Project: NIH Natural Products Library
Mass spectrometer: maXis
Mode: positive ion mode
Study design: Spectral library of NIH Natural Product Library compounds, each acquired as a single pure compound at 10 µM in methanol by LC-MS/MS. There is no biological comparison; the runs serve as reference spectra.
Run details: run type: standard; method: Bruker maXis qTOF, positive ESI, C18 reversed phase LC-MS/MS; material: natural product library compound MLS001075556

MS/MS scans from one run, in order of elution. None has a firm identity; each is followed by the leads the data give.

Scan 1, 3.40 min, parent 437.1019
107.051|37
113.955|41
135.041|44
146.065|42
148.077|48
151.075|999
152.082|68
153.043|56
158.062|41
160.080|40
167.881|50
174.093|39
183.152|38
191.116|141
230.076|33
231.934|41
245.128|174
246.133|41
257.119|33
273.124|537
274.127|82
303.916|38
Ranked ion formulas (unconfirmed): C19H21N2O8S+ (86% of fragment height).

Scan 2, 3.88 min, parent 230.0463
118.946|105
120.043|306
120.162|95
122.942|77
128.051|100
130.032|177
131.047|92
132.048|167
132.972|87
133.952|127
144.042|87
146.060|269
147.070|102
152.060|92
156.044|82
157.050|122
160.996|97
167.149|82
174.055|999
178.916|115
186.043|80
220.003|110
Ranked ion formulas (unconfirmed): C9H9FNO5+ (49% of fragment height); C12H8NO4+ (39% of fragment height).

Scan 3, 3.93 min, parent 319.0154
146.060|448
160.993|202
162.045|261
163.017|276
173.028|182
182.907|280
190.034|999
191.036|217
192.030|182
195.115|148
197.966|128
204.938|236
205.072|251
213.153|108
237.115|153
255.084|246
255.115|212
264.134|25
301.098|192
Ranked ion formulas (unconfirmed): C9H11N4O5S2+ (65% of fragment height).

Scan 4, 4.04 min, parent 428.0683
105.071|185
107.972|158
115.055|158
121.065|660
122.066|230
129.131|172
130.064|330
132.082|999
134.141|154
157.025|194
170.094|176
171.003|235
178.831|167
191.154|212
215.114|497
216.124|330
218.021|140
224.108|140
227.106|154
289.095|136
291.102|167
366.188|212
Ranked ion formulas (unconfirmed): C18H19N3NaO4S2+ (83% of fragment height).

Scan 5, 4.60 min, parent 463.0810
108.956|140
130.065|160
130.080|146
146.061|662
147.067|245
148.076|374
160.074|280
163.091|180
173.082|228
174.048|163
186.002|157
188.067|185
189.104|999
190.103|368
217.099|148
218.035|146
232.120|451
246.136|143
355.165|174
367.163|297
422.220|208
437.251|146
Ranked ion formulas (unconfirmed): C20H19N2O9S+ (82% of fragment height).

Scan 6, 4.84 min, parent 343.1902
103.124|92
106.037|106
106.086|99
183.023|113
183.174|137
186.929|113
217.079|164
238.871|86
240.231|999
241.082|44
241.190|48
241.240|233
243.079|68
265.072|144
Small ions: 106.086 C4H12NO2+, 103.124 C5H15N2+.

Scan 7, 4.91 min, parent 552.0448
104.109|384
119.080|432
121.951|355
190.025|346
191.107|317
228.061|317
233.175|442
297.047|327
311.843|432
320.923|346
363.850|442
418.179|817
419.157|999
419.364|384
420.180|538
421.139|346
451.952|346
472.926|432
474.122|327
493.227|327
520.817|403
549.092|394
Small ions: 119.080 C4H11N2O2+, 104.109 C5H14NO+. Commonly read as 104.109 (choline), though other structures fit.

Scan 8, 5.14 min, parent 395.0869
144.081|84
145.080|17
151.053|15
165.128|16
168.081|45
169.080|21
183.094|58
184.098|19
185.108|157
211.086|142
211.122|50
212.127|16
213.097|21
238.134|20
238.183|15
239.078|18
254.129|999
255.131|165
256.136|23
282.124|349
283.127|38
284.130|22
Ranked ion formulas (unconfirmed): C12H21N4O7P2+ (98% of fragment height).

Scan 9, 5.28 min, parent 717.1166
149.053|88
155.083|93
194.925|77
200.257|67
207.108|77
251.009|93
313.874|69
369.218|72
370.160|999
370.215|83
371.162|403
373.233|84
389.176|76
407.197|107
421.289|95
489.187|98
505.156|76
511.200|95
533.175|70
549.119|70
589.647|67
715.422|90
Ranked ion formulas (unconfirmed): C25H35O20P2+ (91% of fragment height).

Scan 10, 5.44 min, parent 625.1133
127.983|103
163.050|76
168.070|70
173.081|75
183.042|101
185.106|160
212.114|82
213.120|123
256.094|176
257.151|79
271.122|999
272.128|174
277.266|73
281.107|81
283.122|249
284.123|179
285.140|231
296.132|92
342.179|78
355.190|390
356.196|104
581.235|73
Ranked ion formulas (unconfirmed): C17H31N4O17P2+ (97% of fragment height).

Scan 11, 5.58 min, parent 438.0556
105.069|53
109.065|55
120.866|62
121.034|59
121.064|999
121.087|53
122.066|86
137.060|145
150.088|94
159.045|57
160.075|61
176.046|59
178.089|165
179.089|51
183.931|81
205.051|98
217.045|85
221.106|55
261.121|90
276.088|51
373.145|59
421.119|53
No annotation.

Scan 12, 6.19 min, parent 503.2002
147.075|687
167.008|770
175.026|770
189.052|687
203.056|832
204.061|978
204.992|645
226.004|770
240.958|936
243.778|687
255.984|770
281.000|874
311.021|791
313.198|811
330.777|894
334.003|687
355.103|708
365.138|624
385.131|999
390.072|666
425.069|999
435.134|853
Small ions: 147.075 C5H11N2O3+.

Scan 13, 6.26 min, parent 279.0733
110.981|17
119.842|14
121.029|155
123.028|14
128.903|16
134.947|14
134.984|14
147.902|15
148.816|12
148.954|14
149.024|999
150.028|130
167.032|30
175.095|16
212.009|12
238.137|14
Ranked ion formulas (unconfirmed): C9H16N2O6P+ (75% of fragment height).

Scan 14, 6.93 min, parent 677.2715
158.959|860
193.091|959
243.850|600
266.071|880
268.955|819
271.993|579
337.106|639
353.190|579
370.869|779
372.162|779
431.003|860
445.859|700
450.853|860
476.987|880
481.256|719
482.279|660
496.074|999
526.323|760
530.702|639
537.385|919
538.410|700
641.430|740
Unassigned.

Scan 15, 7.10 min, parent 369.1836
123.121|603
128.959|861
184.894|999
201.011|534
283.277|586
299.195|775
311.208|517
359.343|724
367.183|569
Ion formula probably C21H25N2O4+. This scan alone may not settle the call. Much of the strong signal is not assigned to this ion.

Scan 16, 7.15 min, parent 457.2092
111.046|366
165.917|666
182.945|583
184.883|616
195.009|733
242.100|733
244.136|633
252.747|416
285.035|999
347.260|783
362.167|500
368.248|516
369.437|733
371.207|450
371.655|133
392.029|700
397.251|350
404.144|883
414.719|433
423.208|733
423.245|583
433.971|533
Neutral losses: C3H2O3 to 371.207. Small ions: 111.046 C6H7O2+.

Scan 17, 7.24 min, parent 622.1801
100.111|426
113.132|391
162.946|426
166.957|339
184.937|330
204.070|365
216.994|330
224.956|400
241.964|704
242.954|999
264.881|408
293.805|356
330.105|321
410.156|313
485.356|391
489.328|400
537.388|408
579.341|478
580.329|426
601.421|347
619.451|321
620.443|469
Small ions: 113.132 C8H17+, 100.111 C6H14N+.

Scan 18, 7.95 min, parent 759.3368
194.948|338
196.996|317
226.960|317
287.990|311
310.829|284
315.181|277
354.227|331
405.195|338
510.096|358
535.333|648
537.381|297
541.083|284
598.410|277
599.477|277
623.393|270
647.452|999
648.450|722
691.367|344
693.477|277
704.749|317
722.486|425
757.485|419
Unassigned.

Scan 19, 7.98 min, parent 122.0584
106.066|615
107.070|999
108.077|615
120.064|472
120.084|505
Ion formula probably C7H8NO+. This scan alone may not settle the call. Much of the strong signal is not assigned to this ion.

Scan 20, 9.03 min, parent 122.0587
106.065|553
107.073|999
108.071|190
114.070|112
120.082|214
Ion formula probably C7H8NO+. Much of the strong signal is not assigned to this ion.
